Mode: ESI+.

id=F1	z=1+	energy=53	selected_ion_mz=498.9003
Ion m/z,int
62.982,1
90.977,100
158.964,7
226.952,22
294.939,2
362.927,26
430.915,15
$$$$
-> Likely inorganic or metal-containing ion. Confidence 0.80. Eluted at 693 s.

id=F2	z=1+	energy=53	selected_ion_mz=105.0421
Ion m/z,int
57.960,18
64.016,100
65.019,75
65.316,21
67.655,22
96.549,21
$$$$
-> The ion is C4H6N2Na+. Another ion of the same compound would help confirm this. Much of the strong signal is not assigned to this ion. Eluted at 696 s.

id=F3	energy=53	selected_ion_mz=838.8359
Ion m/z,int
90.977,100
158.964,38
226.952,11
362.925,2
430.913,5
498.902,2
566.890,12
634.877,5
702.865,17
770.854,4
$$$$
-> Likely salt cluster ion: C12H8O20F6Na11+. Confidence 0.92. Eluted at 696 s.

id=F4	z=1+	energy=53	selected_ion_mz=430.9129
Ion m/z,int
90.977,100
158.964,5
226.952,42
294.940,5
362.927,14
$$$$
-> Likely inorganic or metal-containing ion. Confidence 0.80. Eluted at 693 s.

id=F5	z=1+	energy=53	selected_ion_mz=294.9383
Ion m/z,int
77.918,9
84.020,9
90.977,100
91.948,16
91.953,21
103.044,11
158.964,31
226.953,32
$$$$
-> Likely inorganic or metal-containing ion. Confidence 0.80. Eluted at 693 s.

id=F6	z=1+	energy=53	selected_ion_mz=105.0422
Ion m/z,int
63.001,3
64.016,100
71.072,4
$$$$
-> Best ion formula, uncertain: C4H6N2Na+. Confidence 0.62. Eluted at 683 s.
Peak formulas, by exact mass: 64.016 = C2H3NNa+

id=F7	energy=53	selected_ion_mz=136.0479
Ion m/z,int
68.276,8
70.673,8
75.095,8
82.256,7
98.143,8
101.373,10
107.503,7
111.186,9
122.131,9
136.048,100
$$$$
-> The ion is C4H7N3NaO+. Another ion of the same compound would help confirm this. Eluted at 683 s.

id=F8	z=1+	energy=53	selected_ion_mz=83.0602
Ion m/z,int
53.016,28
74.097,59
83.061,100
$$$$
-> Best ion formula, uncertain: C4H7N2+. This scan alone may not settle the call. Eluted at 686 s.

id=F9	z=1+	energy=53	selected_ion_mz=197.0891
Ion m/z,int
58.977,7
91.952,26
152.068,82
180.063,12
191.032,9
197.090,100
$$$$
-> Best ion formula, uncertain: C7H14N2NaO3+. Likely class: Carboxylic acids and derivatives. Confidence 0.84. Eluted at 687 s.
Candidates for C7H14N2O3 [M+Na]+, with the chance of each: N-Alpha-Acetyl-Ornithine, CC(=O)NC(CCCN)C(=O)O: 0.12; N-epsilon-Formyl-L-lysine, NC(CCCCNC=O)C(=O)O: 0.05; not listed: 0.83
Peak formulas, by exact mass: 197.090 = C7H14N2NaO3+ (precursor); 180.063 = C7H11NNaO3+; 152.068 = C6H11NNaO2+

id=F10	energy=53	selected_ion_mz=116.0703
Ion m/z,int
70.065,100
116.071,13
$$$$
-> Likely formula C5H9NO2 ([M+H]+, ion C5H10NO2+). Likely class: Carboxylic acids and derivatives. This scan alone may not settle the call. Confidence 0.72. Eluted at 687 s.
Candidates for C5H9NO2 [M+H]+, with the chance of each: Proline, O=C(O)C1CCCN1: 0.31; Allylglycine, C=CCC(N)C(=O)O: 0.03; not listed: 0.66
Peak formulas, by exact mass: 116.071 = C5H10NO2+ (precursor); 70.065 = C4H8N+

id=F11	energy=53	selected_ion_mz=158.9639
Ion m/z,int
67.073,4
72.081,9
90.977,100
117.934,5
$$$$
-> Likely inorganic or metal-containing ion. Confidence 0.65. Eluted at 690 s.

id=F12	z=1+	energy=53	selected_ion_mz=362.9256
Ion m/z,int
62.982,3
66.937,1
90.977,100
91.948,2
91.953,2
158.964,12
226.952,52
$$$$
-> Likely inorganic or metal-containing ion. Confidence 0.80. Eluted at 693 s.

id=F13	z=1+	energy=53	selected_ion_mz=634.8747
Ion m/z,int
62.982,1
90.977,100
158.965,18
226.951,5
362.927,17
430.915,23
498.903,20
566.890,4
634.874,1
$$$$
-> Likely inorganic or metal-containing ion. Confidence 0.80. Eluted at 693 s.

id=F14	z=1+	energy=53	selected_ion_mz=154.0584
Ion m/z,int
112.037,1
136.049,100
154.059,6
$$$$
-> [M+Na]+ of C4H9N3O2, probably Creatine, CN(CC(=O)O)C(=N)N. Likely class: Carboxylic acids and derivatives. Confidence 0.75. Eluted at 683 s.
Candidates for C4H9N3O2 [M+Na]+, with the chance of each: Creatine, CN(CC(=O)O)C(=N)N: 0.75; 2-carbamimidamidopropanoic acid, CC(NC(=N)N)C(=O)O: 0.06; not listed: 0.19
Peak formulas, by exact mass: 154.059 = C4H9N3NaO2+ (precursor); 136.049 = C4H7N3NaO+

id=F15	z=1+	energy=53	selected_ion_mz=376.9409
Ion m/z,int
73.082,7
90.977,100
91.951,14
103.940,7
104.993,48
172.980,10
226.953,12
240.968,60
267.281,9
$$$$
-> Likely salt cluster ion: C6H3O6F6Na4+. Confidence 0.94. Eluted at 684 s.

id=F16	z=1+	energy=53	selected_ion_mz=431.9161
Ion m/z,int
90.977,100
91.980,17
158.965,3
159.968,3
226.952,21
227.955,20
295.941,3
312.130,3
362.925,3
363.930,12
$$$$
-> Likely inorganic or metal-containing ion. Confidence 0.80. Eluted at 680 s.

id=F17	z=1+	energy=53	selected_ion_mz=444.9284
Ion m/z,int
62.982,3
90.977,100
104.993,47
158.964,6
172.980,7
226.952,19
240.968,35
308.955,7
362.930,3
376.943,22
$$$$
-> Likely inorganic or metal-containing ion. Confidence 0.80. Eluted at 676 s.

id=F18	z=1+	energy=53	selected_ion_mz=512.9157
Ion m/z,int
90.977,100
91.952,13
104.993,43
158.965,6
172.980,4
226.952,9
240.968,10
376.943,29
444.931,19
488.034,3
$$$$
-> Likely inorganic or metal-containing ion. Confidence 0.80. Eluted at 690 s.

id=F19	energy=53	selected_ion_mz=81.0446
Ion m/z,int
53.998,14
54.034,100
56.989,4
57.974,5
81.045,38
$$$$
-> Likely formula C4H4N2 ([M+H]+, ion C4H5N2+). Confidence 0.77. Eluted at 693 s.
Candidates for C4H4N2 [M+H]+, with the chance of each: Pyrimidine, c1cncnc1: 0.37; Pyrazine, c1cnccn1: 0.28; Pyridazine, c1ccnnc1: 0.11; not listed: 0.24
Peak formulas, by exact mass: 81.045 = C4H5N2+ (precursor); 54.034 = C3H4N+

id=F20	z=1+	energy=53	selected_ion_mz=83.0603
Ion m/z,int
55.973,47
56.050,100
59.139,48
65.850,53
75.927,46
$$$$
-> Likely formula C4H6N2 ([M+H]+, ion C4H7N2+). Much of the strong signal is not assigned to this ion. Eluted at 690 s.

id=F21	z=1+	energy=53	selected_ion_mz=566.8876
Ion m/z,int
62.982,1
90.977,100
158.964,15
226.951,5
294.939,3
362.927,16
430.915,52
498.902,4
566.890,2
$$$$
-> Likely inorganic or metal-containing ion. Confidence 0.80. Eluted at 693 s.

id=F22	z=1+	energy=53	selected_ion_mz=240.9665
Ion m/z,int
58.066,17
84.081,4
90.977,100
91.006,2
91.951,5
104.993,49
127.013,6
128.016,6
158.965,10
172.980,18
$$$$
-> Likely salt cluster ion: C4H3O4F3Na3+. Confidence 0.97. Eluted at 674 s.

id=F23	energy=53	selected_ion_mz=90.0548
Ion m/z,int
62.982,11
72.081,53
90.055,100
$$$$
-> Best ion formula, uncertain: C3H8NO2+. This scan alone may not settle the call. Eluted at 683 s.

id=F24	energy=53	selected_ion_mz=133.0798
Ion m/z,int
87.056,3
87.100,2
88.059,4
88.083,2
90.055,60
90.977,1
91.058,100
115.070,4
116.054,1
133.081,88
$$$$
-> The ion is C4H10N3O2+. What was isolated is the M+1 isotope of that ion. Eluted at 683 s.

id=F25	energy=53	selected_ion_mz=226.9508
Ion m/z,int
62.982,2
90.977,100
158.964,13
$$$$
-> Likely salt cluster ion: C3HO4F3Na3+. Confidence 0.97. Eluted at 689 s.

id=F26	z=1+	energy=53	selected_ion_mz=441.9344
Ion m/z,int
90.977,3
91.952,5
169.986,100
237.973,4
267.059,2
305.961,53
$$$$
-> Likely inorganic or metal-containing ion. Confidence 0.80. Eluted at 674 s.

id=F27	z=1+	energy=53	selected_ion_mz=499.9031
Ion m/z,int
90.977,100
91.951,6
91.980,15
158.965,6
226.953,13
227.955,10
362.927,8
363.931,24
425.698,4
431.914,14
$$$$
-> Likely inorganic or metal-containing ion. Confidence 0.80. Eluted at 684 s.

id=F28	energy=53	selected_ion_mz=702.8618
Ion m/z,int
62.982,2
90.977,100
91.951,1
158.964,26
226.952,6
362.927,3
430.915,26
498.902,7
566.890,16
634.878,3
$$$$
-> Likely salt cluster ion: C10H10O20Na11+. Confidence 0.89. Eluted at 693 s.

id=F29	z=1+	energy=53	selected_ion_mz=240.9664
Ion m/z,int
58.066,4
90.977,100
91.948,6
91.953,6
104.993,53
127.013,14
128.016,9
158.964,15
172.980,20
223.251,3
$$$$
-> Likely salt cluster ion: C4H3O4F3Na3+. Confidence 0.97. Eluted at 696 s.

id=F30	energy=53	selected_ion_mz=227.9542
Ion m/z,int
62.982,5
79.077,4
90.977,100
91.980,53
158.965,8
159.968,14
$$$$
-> Likely inorganic or metal-containing ion. Confidence 0.80. Eluted at 696 s.

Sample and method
Source: Rattus norvegicus
MS platform: Thermo Q Exactive Orbitrap
Time: 3 weeks treatment
Treatment: vehicle (saline)
Health: control (group housed)
Material: serum
Sample: group: Control
Data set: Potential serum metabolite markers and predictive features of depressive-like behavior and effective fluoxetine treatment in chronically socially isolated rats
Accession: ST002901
